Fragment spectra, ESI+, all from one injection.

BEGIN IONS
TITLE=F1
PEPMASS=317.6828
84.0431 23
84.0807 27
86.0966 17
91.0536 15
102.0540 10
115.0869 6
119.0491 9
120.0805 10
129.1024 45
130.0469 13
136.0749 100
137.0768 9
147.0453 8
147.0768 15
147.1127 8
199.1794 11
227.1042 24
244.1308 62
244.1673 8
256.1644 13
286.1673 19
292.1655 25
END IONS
Fragments with one fitting formula: 115.0869 C5H11N2O+, 102.0540 C4H8NO2+, 86.0966 C5H12N+, 84.0807 C5H10N+. Commonly read as 86.0966 (leucine or isoleucine immonium), 84.0807 (lysine or pipecolate immonium), though other structures fit. Formula: undetermined. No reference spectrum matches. It comes off at 76 s.

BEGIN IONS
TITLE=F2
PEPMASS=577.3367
84.0800 25 C5H10N+
101.1052 3
120.0811 7 C8H10N+
129.1016 20 C6H13N2O+
155.1173 7 C8H15N2O+
182.1303 4
183.1499 5 C10H19N2O+
200.1397 5 C9H18N3O2+
217.1344 5 C13H17N2O+
245.1299 8
271.2131 4 C13H27N4O2+
279.1350 31
280.1381 3
281.1973 5
282.1847 3 C19H24NO+
299.2090 41
300.2127 7
331.1646 8 C18H23N2O4+
378.2050 6 C19H28N3O5+
428.2148 11
575.2845 16
577.3363 100 C28H45N6O7+ (precursor)
END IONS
C28H45N6O7+; most likely C28H44N6O7 as [M+H]+. No structure assigned. It comes off at 76 s.

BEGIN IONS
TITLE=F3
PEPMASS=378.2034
84.0800 2
86.0983 3
87.0978 3
91.0513 5 C2H7N2O2+
110.0717 3
116.0701 91 C5H10NO2+
117.0733 3
119.0489 8 C8H7O+
120.0791 2
129.1009 3
136.0750 100 C8H10NO+
137.0789 8
173.0923 4 C7H13N2O3+
215.1447 3
235.1447 99 C13H19N2O2+
236.1486 10
261.1276 2
263.1417 34
264.1424 3
279.1355 5 C14H19N2O4+ (C5H9NO lost)
280.1425 2
378.2027 3 C19H28N3O5+ (precursor)
END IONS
Tentatively Tyr-Val-Pro, CC(C)C(NC(=O)C(N)Cc1ccc(O)cc1)C(=O)N1CCCC1C(=O)O or a related isomer (C19H27N3O5, [M+H]+). Likely class: Carboxylic acids and derivatives. It comes off at 78 s.
Structure candidates for C19H27N3O5 [M+H]+, most likely first: 27% Val-Tyr-Pro, CC(C)C(N)C(=O)NC(Cc1ccc(O)cc1)C(=O)N1CCCC1C(=O)O | 20% Tyr-Val-Pro, CC(C)C(NC(=O)C(N)Cc1ccc(O)cc1)C(=O)N1CCCC1C(=O)O | 53% not listed

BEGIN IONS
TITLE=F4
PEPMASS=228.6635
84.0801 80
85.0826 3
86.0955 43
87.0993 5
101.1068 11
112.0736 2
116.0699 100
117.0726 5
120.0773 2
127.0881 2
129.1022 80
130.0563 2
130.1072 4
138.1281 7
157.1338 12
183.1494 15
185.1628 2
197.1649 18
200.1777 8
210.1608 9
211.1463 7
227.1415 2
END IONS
Formula: undetermined. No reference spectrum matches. It comes off at 82 s.

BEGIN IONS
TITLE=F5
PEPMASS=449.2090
84.0796 18 C5H10N+
104.0517 20 C4H10NS+
116.0697 13 C5H10NO2+
129.1019 30 C6H13N2O+
130.0851 14 C6H12NO2+
136.0752 41 C8H10NO+
147.0758 12 C5H11N2O3+
185.0925 15 C8H13N2O3+
203.1027 12 C8H15N2O4+
244.1300 61 C10H18N3O4+
244.1658 10 C11H22N3O3+
247.1107 16 C10H19N2O3S+
261.1236 100
262.1280 11
286.1667 30 C14H24NO5+
292.1660 10
300.1712 11
316.1337 14 C13H22N3O4S+
317.6820 82
318.1675 79 C13H24N3O6+
318.6697 23
391.2324 12
END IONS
C18H33N4O7S+; most likely C18H32N4O7S as [M+H]+. No structure assigned. This scan alone may not settle the call. It comes off at 85 s.
Structure candidates for C18H32N4O7S [M+H]+, most likely first: 38% CSCCC(NC(=O)C(NC(=O)C(N)C(C)O)C(C)O)C(=O)N1CCCC1C(=O)O | 62% not listed

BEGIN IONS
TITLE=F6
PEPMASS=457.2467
84.0802 2
107.0480 8 C7H7O+
110.0714 2
113.0708 1
116.0700 2
119.0475 1
129.1015 2
136.0753 19 C8H10NO+
147.0447 2
154.0729 7
155.0814 8 C7H11N2O2+
169.1337 3
188.1068 2
197.1284 53 C10H17N2O2+
198.1311 5
233.1284 3
261.1245 100
262.1269 11
263.1288 1
360.6886 12
361.1924 5 C23H25N2O2+ (CH8N2O3 lost)
361.6943 1
END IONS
Tentatively Mabetailiamide, CC(C)C1NC(=O)C2CCCN2C(=O)C(Cc2ccc(O)cc2)NC(=O)C2CCCN2C1=O or a related isomer (C24H32N4O5, [M+H]+). Likely class: Carboxylic acids and derivatives. It comes off at 88 s.
Structure candidates for C24H32N4O5 [M+H]+, most likely first: 59% Mabetailiamide, CC(C)C1NC(=O)C2CCCN2C(=O)C(Cc2ccc(O)cc2)NC(=O)C2CCCN2C1=O | 41% not listed

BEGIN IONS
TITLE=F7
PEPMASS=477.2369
86.0953 3
101.0720 4 C4H9N2O+
110.0702 3
129.1035 6 C6H13N2O+
144.0808 38 C10H10N+
150.0557 11 C8H8NO2+
151.0628 12
157.0967 13 C7H13N2O2+
168.0663 12 C8H10NO3+
185.0928 3
214.0540 24 C9H12NO3S+
217.0968 26 C12H13N2O2+
218.0995 4
229.1555 100 C11H21N2O3+
230.1130 10 C9H16N3O4+
230.1609 12
249.0905 42
250.0935 5
280.0998 4
283.1065 10 C8H19N4O5S+
413.2386 3
477.2377 6 C20H37N4O7S+ (precursor)
END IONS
C20H37N4O7S+; most likely C20H36N4O7S as [M+H]+. No structure assigned. Likely class: Polypeptides. This scan alone may not settle the call. It comes off at 89 s.
Structure candidates for C20H36N4O7S [M+H]+, most likely first: 7% CCC(C)C(NC(=O)C1CCCN1C(=O)C(CCS(C)=O)NC(=O)C(N)C(C)O)C(=O)O (in silico) | 3% CC(C)CC(NC(=O)C1CCCN1C(=O)C(CCS(C)=O)NC(=O)C(N)C(C)O)C(=O)O (in silico) | 90% not listed

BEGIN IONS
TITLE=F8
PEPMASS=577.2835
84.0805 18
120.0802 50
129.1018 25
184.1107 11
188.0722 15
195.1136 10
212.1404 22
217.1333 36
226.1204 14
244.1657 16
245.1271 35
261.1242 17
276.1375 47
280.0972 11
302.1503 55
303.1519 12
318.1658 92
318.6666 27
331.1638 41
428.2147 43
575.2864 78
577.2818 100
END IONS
Ion formula probably C27H39N6O8+. The selected precursor is its M+2 isotope peak. It comes off at 95 s.

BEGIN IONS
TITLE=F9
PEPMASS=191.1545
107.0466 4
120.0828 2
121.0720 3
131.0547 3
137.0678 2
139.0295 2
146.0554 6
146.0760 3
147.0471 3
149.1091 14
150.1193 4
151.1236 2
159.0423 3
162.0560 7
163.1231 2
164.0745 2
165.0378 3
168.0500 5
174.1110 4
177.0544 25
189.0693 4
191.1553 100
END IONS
Ion formula probably C12H19N2+. The call may need more than this one scan. It comes off at 96 s.

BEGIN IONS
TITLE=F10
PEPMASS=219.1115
80.0473 2
81.0455 1
119.0735 1
120.8417 1
121.0754 11 C7H9N2+ (C5H6O2 lost)
122.0852 12
132.0623 2
133.0705 3
134.0923 2
135.0904 2
139.0850 3
143.1152 2
148.0982 3
156.0780 2
158.0802 1
163.0845 2
163.1221 100 C10H15N2+ (C2O2 lost)
175.0662 2
185.0385 1
201.1391 2
205.1464 3
219.1135 5 C12H15N2O2+ (precursor)
END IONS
Ion formula probably C12H15N2O2+. This scan alone may not settle the call. It comes off at 96 s.

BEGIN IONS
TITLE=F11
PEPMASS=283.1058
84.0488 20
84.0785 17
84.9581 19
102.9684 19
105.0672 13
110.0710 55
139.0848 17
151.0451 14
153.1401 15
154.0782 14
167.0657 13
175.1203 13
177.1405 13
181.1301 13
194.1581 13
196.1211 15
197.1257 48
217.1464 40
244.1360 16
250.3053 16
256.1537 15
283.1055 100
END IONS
Ion formula C14H16N2NaO3+; adduct and structure open. Another ion of the same compound would help confirm this. Much of the strong signal is not assigned to this ion. It comes off at 97 s.

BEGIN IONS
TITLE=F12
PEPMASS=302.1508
86.0953 7 C5H12N+
110.0739 6
119.0433 6 C3H7N2O3+
129.0987 5
130.0651 34 C9H8N+
131.0646 7
133.0802 7
136.0745 6 C8H10NO+
146.0600 11 C9H8NO+
157.1342 5
169.0749 7 C11H9N2+
170.0619 7
173.1086 6 C11H13N2+
183.1342 7
188.0723 14 C11H10NO2+
205.0920 21
239.0880 5
261.1223 28 C14H17N2O3+ (C2H3N lost)
277.1152 6
284.1013 20
300.0951 6
302.1517 100 C16H20N3O3+ (precursor)
END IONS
Ion formula probably C16H20N3O3+. This scan alone may not settle the call. It comes off at 98 s.

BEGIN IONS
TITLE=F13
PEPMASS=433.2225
84.0441 4 C4H6NO+
84.0802 3 C5H10N+
86.0962 4 C5H12N+
112.0878 3 C5H10N3+
116.0689 6
120.0802 32 C8H10N+
136.0762 3 C8H10NO+
138.0518 2
140.0693 2
155.0815 2 C7H11N2O2+
158.0926 8 C6H12N3O2+
175.1184 6 C6H15N4O2+
186.0933 2
195.1127 2 C10H15N2O2+
197.1262 3
223.1070 2 C11H15N2O3+
231.1144 6
232.1137 2 C17H14N+
245.0912 1 C13H13N2O3+
336.1889 2 C17H26N3O4+ (C3H3N3O lost)
416.1944 2 C20H26N5O5+ (NH3 lost)
433.2231 100 C20H29N6O5+ (precursor)
END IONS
Ion formula probably C20H29N6O5+. This scan alone may not settle the call. It comes off at 101 s.
Structure candidates for C20H28N6O5 [M+H]+, most likely first: 20% PyroGlu-Phe-Arg, NC(N)=NCCCC(NC(=O)C(Cc1ccccc1)NC(=O)C1CCC(=O)N1)C(=O)O | 80% not listed

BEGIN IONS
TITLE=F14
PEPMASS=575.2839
115.0843 6
120.0805 42 C8H10N+
126.0559 8 C6H8NO2+
129.0996 6
195.1146 6
198.1214 9
213.1251 7
216.0998 10
217.0828 9
217.1322 28 C13H17N2O+
226.1184 19 C10H16N3O3+
234.1066 8
245.1275 43 C14H17N2O2+
302.1525 9
314.1357 6
314.1718 5
331.1621 44
332.1712 6
428.2187 49 C23H30N3O5+
429.2154 9
470.2422 10 C24H32N5O5+
575.2850 100 C27H39N6O8+ (precursor)
END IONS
[M+H]+ of C27H38N6O8; probably NC(=O)CCC(NC(=O)C1CCCN1C(=O)C1CCCN1C(=O)C(N)Cc1ccccc1)C(=O)NC(CO)C(=O)O or a near isomer. Likely class: Polypeptides. It comes off at 101 s.
Structure candidates for C27H38N6O8 [M+H]+, most likely first: 75% NC(=O)CCC(NC(=O)C1CCCN1C(=O)C1CCCN1C(=O)C(N)Cc1ccccc1)C(=O)NC(CO)C(=O)O | 25% not listed

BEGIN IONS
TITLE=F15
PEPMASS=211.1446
79.0535 11 C6H7+
84.0798 9 C5H10N+
86.0940 20
98.0611 18 C5H8NO+
103.0516 9 C3H7N2O2+
105.0691 13 C8H9+
109.0745 5 C6H9N2+
116.0719 8 C5H10NO2+ (C6H9N lost)
128.0943 5
134.0981 4
143.0638 4
154.0733 23
162.0162 5
163.1222 5 C10H15N2+ (CH4O2 lost)
168.0732 5
176.9340 3
180.1179 5
180.1308 5
182.0935 4
183.1458 13
188.1227 4
211.1443 100 C11H19N2O2+ (precursor)
END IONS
Ion formula probably C11H19N2O2+. Likely class: Carboxylic acids and derivatives. It comes off at 102 s.
Structure candidates for C11H18N2O2 [M+H]+, most likely first: 10% Cyclo(proline-leucine), CC(C)CC1NC(=O)C2CCCN2C1=O | 90% not listed

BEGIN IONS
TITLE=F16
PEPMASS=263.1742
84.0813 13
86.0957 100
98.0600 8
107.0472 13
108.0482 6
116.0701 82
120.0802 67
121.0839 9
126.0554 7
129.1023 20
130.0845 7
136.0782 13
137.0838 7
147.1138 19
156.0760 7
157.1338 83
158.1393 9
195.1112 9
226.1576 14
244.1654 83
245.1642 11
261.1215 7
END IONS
Mass differences fit H2O to 245.1642. Fragments with one fitting formula: 116.0701 C5H10NO2+, 86.0957 C5H12N+, 84.0813 C5H10N+. Commonly read as 86.0957 (leucine or isoleucine immonium), though other structures fit. Formula: undetermined. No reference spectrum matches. It comes off at 104 s.

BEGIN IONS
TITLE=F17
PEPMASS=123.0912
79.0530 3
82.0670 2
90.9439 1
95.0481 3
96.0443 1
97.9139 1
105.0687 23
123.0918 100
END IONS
Ion formula probably C7H11N2+. May be an in-source fragment. It comes off at 104 s.

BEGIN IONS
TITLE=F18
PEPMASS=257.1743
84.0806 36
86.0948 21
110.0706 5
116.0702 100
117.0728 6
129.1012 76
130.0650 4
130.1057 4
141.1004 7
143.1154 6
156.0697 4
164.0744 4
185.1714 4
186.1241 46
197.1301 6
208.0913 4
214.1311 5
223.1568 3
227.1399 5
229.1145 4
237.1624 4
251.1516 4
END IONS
Fragments with one fitting formula: 86.0948 C5H12N+, 84.0806 C5H10N+. Commonly read as 86.0948 (leucine or isoleucine immonium), 84.0806 (lysine or pipecolate immonium), though other structures fit. Formula: undetermined. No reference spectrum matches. It comes off at 104 s.

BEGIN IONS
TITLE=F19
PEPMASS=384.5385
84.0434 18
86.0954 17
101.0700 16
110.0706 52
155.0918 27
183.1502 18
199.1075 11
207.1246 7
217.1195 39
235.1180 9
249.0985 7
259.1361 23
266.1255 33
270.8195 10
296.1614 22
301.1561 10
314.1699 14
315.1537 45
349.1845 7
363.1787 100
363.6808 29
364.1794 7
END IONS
Fragments with one fitting formula: 101.0700 C4H9N2O+, 86.0954 C5H12N+. Commonly read as 86.0954 (leucine or isoleucine immonium), though other structures fit. Formula: undetermined. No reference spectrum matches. It comes off at 107 s.

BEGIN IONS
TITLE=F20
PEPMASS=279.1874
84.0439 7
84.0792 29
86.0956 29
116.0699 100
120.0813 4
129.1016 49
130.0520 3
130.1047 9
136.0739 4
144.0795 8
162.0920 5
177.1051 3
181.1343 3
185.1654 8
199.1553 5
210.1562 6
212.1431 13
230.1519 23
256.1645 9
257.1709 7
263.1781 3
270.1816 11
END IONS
Fragments with one fitting formula: 86.0956 C5H12N+, 84.0792 C5H10N+. Commonly read as 86.0956 (leucine or isoleucine immonium), 84.0792 (lysine or pipecolate immonium), though other structures fit. Formula: undetermined. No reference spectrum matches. It comes off at 107 s.

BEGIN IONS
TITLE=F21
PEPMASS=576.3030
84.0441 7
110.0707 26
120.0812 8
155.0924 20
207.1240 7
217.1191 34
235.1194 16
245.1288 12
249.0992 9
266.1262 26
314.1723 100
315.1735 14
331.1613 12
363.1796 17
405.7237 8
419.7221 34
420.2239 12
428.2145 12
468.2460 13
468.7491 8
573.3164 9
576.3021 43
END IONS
Fragments with one fitting formula: 120.0812 C8H10N+. Formula: undetermined. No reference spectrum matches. It comes off at 108 s.

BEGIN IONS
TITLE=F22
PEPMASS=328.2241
84.0801 6 C5H10N+
86.0959 71 C5H12N+
87.0985 4
110.0688 8
116.0703 71 C5H10NO2+
117.0740 9
120.0799 9 C8H10N+
129.1016 8 C6H13N2O+
136.0734 10
147.1114 3
183.1483 5 C10H19N2O+
185.1644 100 C10H21N2O+
211.1049 5
213.1610 46 C11H21N2O2+
214.1643 5
217.1059 4
229.1534 5 C11H21N2O3+ (C5H9NO lost)
239.1401 3
244.1656 5 C11H22N3O3+ (C5H8O lost)
271.1705 14
318.1607 6
325.2205 3
END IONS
Tentatively Leu-Val-Pro, CC(C)CC(N)C(=O)NC(C(=O)N1CCCC1C(=O)O)C(C)C or a related isomer (C16H29N3O4, [M+H]+). Likely class: Carboxylic acids and derivatives. It comes off at 110 s.
Structure candidates for C16H29N3O4 [M+H]+, most likely first: 10% Ile-Val-Pro, CCC(C)C(N)C(=O)NC(C(=O)N1CCCC1C(=O)O)C(C)C | 8% Val-Ile-Pro, CCC(C)C(NC(=O)C(N)C(C)C)C(=O)N1CCCC1C(=O)O | 6% Leu-Val-Pro, CC(C)CC(N)C(=O)NC(C(=O)N1CCCC1C(=O)O)C(C)C | 4% Val-Leu-Pro, CC(C)CC(NC(=O)C(N)C(C)C)C(=O)N1CCCC1C(=O)O | 72% not listed

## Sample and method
Organism listed for the study: Escherichia coli
MS platform: maXis 4G
Preparation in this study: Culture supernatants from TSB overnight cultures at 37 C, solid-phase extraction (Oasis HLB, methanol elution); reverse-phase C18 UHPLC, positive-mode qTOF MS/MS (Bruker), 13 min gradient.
Material: culture supernatant
Extract: solid-phase extraction, methanol eluate
Medium: tryptic soy broth
Dataset: AMG Bloom Attack
MassIVE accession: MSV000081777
